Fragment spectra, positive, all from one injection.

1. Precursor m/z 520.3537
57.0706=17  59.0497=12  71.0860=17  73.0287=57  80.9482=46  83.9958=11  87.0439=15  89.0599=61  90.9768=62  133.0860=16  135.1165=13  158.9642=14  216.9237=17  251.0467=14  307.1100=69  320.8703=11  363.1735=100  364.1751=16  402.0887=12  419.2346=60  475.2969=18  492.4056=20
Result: Neutral losses: C2H7N to 475.2969. Fragments with one fitting formula: 135.1165 C10H15+, 89.0599 C4H9O2+, 87.0439 C4H7O2+, 73.0287 C3H5O2+, 71.0860 C5H11+, 59.0497 C3H7O+, 57.0706 C4H9+. Possible markers: 89.0599 (polyethylene glycol unit). Retention time: 5.2 min.

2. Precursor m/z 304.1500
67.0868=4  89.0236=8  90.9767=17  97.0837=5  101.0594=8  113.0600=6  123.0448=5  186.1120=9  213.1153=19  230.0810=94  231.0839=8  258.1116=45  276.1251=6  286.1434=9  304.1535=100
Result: Fragments with one fitting formula: 123.0448 C7H7O2+, 89.0236 C3H5O3+. Retention time: 2.5 min.

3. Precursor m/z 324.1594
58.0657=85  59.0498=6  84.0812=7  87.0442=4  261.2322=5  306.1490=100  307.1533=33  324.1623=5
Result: Ion C20H22NO3+, likely [M+H]+ of C20H21NO3; structure open. (p = 0.86). Retention time: 2.4 min.
Annotated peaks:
58.0657 C3H8N+
59.0498 C3H7O+
84.0812 C5H10N+
87.0442 C4H7O2+
306.1490 C20H20NO2+
324.1623 C20H22NO3+ (precursor)

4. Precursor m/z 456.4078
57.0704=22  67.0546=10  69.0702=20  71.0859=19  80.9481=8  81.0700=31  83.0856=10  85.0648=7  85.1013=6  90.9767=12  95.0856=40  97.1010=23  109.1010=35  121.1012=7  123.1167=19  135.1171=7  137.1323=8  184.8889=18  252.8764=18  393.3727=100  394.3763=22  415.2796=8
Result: Fragments with one fitting formula: 137.1323 C10H17+, 135.1171 C10H15+, 123.1167 C9H15+, 121.1012 C9H13+, 109.1010 C8H13+, 97.1010 C7H13+, 95.0856 C7H11+, 85.1013 C6H13+, 83.0856 C6H11+, 81.0700 C6H9+, 71.0859 C5H11+, 69.0702 C5H9+, 67.0546 C5H7+, 57.0704 C4H9+. Candidate ion formulas, none certain: C27H54NO4+ (75% of fragment height). Retention time: 5.5 min.

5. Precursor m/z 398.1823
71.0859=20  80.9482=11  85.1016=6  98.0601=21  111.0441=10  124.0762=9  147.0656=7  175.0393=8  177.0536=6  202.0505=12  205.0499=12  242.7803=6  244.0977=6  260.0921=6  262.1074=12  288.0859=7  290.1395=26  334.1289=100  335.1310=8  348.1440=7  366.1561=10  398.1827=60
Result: Best ion formula, uncertain: C19H28NO8+. This ion alone may not settle the call. (p = 0.51). Retention time: 2.2 min.
Annotated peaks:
71.0859 C5H11+
85.1016 C6H13+
98.0601 C5H8NO+
111.0441 C6H7O2+
124.0762 C7H10NO+
147.0656 C6H11O4+
175.0393 C10H7O3+
202.0505 C11H8NO3+
205.0499 C11H9O4+
262.1074 C14H16NO4+
290.1395 C16H20NO4+
334.1289 C17H20NO6+
348.1440 C18H22NO6+
366.1561 C18H24NO7+
398.1827 C19H28NO8+ (precursor)

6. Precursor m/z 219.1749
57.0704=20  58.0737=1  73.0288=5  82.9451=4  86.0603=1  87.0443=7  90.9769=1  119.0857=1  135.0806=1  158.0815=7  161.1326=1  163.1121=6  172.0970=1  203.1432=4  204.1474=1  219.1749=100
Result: Ion C15H23O+, likely [M+H]+ of C15H22O; structure open. A better scan would help confirm this. (p = 0.80). Retention time: 4.2 min.
Annotated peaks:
57.0704 C4H9+
119.0857 C9H11+
135.0806 C9H11O+
161.1326 C12H17+
163.1121 C11H15O+
203.1432 C14H19O+
219.1749 C15H23O+ (precursor)

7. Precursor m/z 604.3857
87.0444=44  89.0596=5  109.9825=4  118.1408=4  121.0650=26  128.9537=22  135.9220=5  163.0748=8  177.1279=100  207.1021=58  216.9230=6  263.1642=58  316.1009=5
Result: [M+NH4]+ of C34H50O8, probably Cc1cc(CCC(=O)OCCOCCOCCOC(=O)CCc2cc(C)c(O)c(C(C)(C)C)c2)cc(C(C)(C)C)c1O. (p = 0.83). Retention time: 4.6 min.
Candidates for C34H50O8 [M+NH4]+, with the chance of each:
Cc1cc(CCC(=O)OCCOCCOCCOC(=O)CCc2cc(C)c(O)c(C(C)(C)C)c2)cc(C(C)(C)C)c1O: 0.83
something else: 0.17
Annotated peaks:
87.0444 C4H7O2+
121.0650 C8H9O+
163.0748 C10H11O2+
177.1279 C12H17O+
207.1021 C12H15O3+
263.1642 C16H23O3+

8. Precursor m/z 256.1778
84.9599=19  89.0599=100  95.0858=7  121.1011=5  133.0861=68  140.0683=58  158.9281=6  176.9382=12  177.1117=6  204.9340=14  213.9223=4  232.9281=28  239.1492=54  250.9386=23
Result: Tentatively pentaethylene glycol, OCCOCCOCCOCCOCCO (C10H22O6, [M+NH4]+). Class: Organooxygen compounds. (p = 0.64). Retention time: 1.0 min.
Candidates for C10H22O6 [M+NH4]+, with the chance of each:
pentaethylene glycol, OCCOCCOCCOCCOCCO: 0.64
something else: 0.36
Annotated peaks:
89.0599 C4H9O2+
95.0858 C7H11+
121.1011 C9H13+
133.0861 C6H13O3+
177.1117 C8H17O4+
239.1492 C10H23O6+

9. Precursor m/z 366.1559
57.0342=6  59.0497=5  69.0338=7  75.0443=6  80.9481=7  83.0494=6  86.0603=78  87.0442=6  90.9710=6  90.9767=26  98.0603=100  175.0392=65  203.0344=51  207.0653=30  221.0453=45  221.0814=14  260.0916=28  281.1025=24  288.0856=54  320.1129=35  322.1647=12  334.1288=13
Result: Neutral losses: CH4O to 334.1288, C2H6O to 320.1129. Fragments with one fitting formula: 87.0442 C4H7O2+, 86.0603 C4H8NO+, 75.0443 C3H7O2+, 59.0497 C3H7O+, 57.0342 C3H5O+. Candidate ion formulas, none certain: C18H24NO7+ (90% of fragment height). Retention time: 3.5 min.

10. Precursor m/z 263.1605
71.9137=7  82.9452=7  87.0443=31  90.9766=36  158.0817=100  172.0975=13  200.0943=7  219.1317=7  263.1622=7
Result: Best ion formula, uncertain: C11H23N2O5+. (p = 0.80). Retention time: 2.7 min.
Candidates, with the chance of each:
NCCOCCOCCNC(=O)CCCC(=O)O as [M+H]+: 0.06
2-(butanoylamino)-5-ethoxy-5-oxopentanoic acid, CCCC(=O)NC(CCC(=O)OCC)C(=O)O as [M+NH4]+: 0.06
something else: 0.88
Annotated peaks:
87.0443 C4H7O2+
158.0817 C7H12NO3+
172.0975 C8H14NO3+
263.1622 C11H23N2O5+ (precursor)

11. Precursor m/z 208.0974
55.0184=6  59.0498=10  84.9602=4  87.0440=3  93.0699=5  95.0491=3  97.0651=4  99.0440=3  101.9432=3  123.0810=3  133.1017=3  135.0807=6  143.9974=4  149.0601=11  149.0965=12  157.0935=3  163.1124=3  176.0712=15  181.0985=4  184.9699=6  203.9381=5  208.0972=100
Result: Ion C11H14NO3+, likely [M+H]+ of C11H13NO3; structure open. (p = 0.80). Retention time: 0.4 min.
Annotated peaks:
55.0184 C3H3O+
59.0498 C3H7O+
87.0440 C4H7O2+
93.0699 C7H9+
95.0491 C6H7O+
97.0651 C6H9O+
99.0440 C5H7O2+
123.0810 C8H11O+
133.1017 C10H13+
135.0807 C9H11O+
149.0601 C9H9O2+
149.0965 C10H13O+
176.0712 C10H10NO2+
208.0972 C11H14NO3+ (precursor)

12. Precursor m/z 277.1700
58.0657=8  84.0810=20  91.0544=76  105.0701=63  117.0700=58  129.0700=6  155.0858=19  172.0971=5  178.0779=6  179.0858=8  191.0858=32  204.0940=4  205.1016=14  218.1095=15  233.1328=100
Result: Best ion formula, uncertain: C19H21N2+. (p = 0.81). Retention time: 3.0 min.
Annotated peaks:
58.0657 C3H8N+
84.0810 C5H10N+
91.0544 C7H7+
105.0701 C8H9+
117.0700 C9H9+
129.0700 C10H9+
155.0858 C12H11+
179.0858 C14H11+
191.0858 C15H11+
205.1016 C16H13+
218.1095 C17H14+•
233.1328 C18H17+

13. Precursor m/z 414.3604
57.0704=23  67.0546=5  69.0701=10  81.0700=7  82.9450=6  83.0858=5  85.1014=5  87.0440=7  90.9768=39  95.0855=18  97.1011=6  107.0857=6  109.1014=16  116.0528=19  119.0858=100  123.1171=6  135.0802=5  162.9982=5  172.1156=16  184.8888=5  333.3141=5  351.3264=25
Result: Fragments with one fitting formula: 123.1171 C9H15+, 119.0858 C9H11+, 109.1014 C8H13+, 107.0857 C8H11+, 97.1011 C7H13+, 95.0855 C7H11+, 87.0440 C4H7O2+, 83.0858 C6H11+, 81.0700 C6H9+, 69.0701 C5H9+, 57.0704 C4H9+. Retention time: 5.3 min.

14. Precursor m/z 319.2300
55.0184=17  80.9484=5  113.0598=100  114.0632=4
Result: Candidate ion formulas, none certain: C17H35O3S+ (65% of fragment height). Top candidate: [M+H]+ of C17H34O3S. Under C17H35O3S+: main product ions: 113.0598 C6H9O2+, 55.0184 C3H3O+. Retention time: 4.0 min.

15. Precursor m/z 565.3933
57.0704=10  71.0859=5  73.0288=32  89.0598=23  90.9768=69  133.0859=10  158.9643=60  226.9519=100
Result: Fragments with one fitting formula: 89.0598 C4H9O2+, 73.0288 C3H5O2+, 71.0859 C5H11+, 57.0704 C4H9+. Possible markers: 89.0598 (polyethylene glycol unit). Retention time: 4.7 min.

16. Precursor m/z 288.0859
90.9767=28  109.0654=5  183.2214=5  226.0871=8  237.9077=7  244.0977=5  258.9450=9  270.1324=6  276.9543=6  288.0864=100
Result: Neutral losses: CO2 to 244.0977. Fragments with one fitting formula: 109.0654 C7H9O+. Retention time: 0.4 min.

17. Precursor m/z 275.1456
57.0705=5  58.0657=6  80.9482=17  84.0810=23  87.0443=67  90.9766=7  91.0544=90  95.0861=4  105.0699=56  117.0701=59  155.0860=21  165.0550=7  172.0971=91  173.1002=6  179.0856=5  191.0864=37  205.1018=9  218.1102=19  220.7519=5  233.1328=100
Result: Fragments with one fitting formula: 155.0860 C12H11+, 117.0701 C9H9+, 105.0699 C8H9+, 91.0544 C7H7+, 58.0657 C3H8N+, 57.0705 C4H9+. Possible markers: 91.0544 (benzyl or tropylium). Retention time: 4.0 min.

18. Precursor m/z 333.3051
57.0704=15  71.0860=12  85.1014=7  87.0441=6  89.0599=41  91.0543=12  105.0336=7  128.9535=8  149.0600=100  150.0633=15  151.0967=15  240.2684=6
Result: Fragments with one fitting formula: 91.0543 C7H7+, 89.0599 C4H9O2+, 87.0441 C4H7O2+, 85.1014 C6H13+, 71.0860 C5H11+, 57.0704 C4H9+. Possible markers: 89.0599 (polyethylene glycol unit). Retention time: 4.8 min.

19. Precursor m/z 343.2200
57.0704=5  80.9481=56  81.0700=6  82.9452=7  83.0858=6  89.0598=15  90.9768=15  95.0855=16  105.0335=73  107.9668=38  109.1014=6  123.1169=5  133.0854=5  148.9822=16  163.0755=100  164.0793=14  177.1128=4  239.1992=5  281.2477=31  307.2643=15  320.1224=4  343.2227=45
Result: Fragments with one fitting formula: 109.1014 C8H13+, 95.0855 C7H11+, 89.0598 C4H9O2+, 83.0858 C6H11+, 81.0700 C6H9+. Retention time: 5.5 min.

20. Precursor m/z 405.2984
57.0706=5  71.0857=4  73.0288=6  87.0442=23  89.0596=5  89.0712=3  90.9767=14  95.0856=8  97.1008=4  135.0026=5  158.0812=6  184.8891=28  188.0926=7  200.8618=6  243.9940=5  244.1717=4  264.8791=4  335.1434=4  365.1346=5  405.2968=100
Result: Fragments with one fitting formula: 97.1008 C7H13+, 95.0856 C7H11+, 89.0712 C3H9N2O+, 89.0596 C4H9O2+, 87.0442 C4H7O2+, 73.0288 C3H5O2+, 71.0857 C5H11+, 57.0706 C4H9+. Possible markers: 89.0596 (polyethylene glycol unit). Retention time: 5.3 min.

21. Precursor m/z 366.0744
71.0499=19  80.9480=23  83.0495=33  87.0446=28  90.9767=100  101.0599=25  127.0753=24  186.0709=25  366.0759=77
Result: Ion formula C18H17KNO5+; adduct and structure open. This ion alone may not settle the call. Retention time: 3.0 min.

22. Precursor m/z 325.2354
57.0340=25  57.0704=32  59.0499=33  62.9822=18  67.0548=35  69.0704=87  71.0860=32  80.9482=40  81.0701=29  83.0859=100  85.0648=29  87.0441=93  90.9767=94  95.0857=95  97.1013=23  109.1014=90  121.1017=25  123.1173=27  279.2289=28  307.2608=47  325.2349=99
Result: Neutral losses: CH2O2 to 279.2289. Fragments with one fitting formula: 123.1173 C9H15+, 121.1017 C9H13+, 109.1014 C8H13+, 97.1013 C7H13+, 95.0857 C7H11+, 87.0441 C4H7O2+, 83.0859 C6H11+, 81.0701 C6H9+, 71.0860 C5H11+, 69.0704 C5H9+, 67.0548 C5H7+, 59.0499 C3H7O+, 57.0704 C4H9+, 57.0340 C3H5O+. Retention time: 5.1 min.

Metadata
Source: Homo sapiens
MS platform: Q Exactive
Study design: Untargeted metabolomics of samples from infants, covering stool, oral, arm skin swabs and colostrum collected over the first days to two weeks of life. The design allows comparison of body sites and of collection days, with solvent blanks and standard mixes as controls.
Run type: standard
Extract: ethanol-water (9:1)
Method: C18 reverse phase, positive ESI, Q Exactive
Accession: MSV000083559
